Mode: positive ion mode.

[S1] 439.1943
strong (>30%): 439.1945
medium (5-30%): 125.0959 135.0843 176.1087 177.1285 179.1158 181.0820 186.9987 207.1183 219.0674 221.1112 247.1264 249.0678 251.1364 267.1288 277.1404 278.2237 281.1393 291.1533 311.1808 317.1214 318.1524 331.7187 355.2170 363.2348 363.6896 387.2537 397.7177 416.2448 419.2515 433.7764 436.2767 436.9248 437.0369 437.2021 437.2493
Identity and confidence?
Tentative composition C20H32NaO9+. Another ion of the same compound would help confirm this. Eluted at 4.7 min.

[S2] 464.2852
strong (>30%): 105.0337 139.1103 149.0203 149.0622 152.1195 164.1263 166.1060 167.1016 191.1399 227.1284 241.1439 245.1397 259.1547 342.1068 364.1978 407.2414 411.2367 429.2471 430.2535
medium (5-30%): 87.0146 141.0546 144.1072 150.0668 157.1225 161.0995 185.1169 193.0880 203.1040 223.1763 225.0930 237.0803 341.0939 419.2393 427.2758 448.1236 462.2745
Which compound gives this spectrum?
Mass differences fit H2O + NH3 to 429.2471. Small ions: 157.1225 C9H17O2+, 141.0546 C7H9O3+. Eluted at 4.7 min.

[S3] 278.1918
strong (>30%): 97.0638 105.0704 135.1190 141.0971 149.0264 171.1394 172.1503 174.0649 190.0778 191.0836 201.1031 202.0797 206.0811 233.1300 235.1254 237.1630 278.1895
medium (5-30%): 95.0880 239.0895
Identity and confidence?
Tentative composition C20H24N+. This scan alone may not settle the call. Much of the strong signal is not assigned to this ion. Eluted at 4.8 min.

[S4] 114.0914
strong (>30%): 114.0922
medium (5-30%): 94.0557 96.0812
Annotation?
Likely formula C6H11NO ([M+H]+, ion C6H12NO+). This scan alone may not settle the call. Eluted at 4.9 min.

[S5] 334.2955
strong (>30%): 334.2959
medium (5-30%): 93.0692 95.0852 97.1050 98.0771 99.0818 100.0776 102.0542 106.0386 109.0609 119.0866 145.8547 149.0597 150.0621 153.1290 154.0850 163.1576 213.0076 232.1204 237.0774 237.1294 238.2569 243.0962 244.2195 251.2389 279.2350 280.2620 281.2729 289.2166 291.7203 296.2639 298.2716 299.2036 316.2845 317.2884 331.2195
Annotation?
Assigned ions: 316.2845 C18H38NO3+, 102.0542 C4H8NO2+, 95.0852 C7H11+, 93.0692 C7H9+. Tentative composition C18H40NO4+. Eluted at 5.0 min.

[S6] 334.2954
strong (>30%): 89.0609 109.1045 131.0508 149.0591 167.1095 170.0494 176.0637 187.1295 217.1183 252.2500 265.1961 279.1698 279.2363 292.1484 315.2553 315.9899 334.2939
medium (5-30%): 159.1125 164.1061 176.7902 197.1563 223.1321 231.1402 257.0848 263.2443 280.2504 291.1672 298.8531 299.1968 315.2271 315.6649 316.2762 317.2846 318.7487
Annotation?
Tentative composition C18H40NO4+. This scan alone may not settle the call. Much of the strong signal is not assigned to this ion. Eluted at 5.0 min.

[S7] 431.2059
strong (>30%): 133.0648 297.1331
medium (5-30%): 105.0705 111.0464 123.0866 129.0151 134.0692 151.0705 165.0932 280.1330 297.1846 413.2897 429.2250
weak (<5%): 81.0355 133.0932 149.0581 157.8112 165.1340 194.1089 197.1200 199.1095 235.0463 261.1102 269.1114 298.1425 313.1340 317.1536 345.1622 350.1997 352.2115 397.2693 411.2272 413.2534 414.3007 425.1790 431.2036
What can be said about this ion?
Tentative composition C24H31O7+. This scan alone may not settle the call. Eluted at 5.1 min.

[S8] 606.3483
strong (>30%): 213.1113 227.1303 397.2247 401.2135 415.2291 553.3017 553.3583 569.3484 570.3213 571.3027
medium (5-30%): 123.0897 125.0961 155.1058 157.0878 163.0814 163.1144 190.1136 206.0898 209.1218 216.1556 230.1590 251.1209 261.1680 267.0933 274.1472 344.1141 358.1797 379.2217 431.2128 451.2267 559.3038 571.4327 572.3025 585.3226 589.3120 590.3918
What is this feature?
Composition C29H52NO12+; not identified further. This scan alone may not settle the call. Eluted at 5.2 min.

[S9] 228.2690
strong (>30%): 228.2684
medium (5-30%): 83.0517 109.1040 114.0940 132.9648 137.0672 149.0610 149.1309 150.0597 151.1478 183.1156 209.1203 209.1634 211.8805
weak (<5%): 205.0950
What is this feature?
Tentative composition C15H34N+. This scan alone may not settle the call. Eluted at 5.2 min.

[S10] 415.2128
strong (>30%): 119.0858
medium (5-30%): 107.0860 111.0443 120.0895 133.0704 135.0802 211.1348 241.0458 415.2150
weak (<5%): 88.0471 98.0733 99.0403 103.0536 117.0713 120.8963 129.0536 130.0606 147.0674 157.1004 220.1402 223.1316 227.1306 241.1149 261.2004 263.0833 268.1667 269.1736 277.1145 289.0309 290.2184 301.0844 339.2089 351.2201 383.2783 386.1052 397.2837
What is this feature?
Main product ions: 135.0802 C9H11O+, 119.0858 C9H11+, 111.0443 C6H7O2+. Tentative composition C24H31O6+. Eluted at 5.4 min.

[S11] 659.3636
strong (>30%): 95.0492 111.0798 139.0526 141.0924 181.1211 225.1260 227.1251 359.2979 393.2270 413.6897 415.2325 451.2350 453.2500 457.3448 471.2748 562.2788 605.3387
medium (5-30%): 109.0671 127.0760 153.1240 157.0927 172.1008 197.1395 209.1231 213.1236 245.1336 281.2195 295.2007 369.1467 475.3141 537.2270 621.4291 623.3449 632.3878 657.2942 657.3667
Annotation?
Small ions: 127.0760 C7H11O2+, 95.0492 C6H7O+. Eluted at 5.4 min.

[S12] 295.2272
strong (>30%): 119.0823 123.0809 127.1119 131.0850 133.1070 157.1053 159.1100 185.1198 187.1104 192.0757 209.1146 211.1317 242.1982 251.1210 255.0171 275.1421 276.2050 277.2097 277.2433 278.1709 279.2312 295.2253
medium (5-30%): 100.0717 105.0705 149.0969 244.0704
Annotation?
Main product ions: 131.0850 C10H11+, 123.0809 C8H11O+. Tentative composition C18H31O3+. Much of the strong signal is not assigned to this ion. Eluted at 5.5 min.

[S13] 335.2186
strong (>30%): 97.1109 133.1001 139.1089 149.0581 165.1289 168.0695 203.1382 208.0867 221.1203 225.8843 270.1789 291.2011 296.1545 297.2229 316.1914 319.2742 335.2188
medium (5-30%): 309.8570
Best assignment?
Composition C18H32NaO4+; not identified further. Another ion of the same compound would help confirm this. Much of the strong signal is not assigned to this ion. Eluted at 5.5 min.

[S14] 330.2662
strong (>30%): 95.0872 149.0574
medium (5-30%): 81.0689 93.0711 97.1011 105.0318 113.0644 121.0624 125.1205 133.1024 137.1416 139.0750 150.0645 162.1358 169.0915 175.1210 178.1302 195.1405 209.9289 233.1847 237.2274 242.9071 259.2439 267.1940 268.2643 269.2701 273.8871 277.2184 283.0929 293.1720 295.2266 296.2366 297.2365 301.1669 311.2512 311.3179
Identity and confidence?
Small ions: 97.1011 C7H13+. Eluted at 5.5 min.

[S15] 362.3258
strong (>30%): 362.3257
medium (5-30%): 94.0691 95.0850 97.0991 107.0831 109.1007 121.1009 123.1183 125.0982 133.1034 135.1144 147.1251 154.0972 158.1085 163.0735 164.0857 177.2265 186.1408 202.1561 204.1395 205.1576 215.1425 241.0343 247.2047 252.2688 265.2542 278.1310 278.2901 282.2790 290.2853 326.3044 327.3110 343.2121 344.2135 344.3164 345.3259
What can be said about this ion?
Tentative composition C20H44NO4+. This scan alone may not settle the call. Eluted at 5.6 min.

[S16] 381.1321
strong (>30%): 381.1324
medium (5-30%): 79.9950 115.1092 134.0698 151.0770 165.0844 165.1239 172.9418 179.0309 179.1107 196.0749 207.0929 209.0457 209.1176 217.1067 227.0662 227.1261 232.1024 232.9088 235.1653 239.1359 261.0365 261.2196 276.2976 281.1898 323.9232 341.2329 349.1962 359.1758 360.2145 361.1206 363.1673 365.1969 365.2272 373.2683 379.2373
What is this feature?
Tentative composition C20H22NaO6+. Another ion of the same compound would help confirm this. Eluted at 5.7 min.

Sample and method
Organism: Homo sapiens
Instrument: maXis
Clinical group: healthy
Method: C18 reverse phase, ESI positive, maXis
Extract: ethanol-water (1:1)
Material: skin swab
Dataset: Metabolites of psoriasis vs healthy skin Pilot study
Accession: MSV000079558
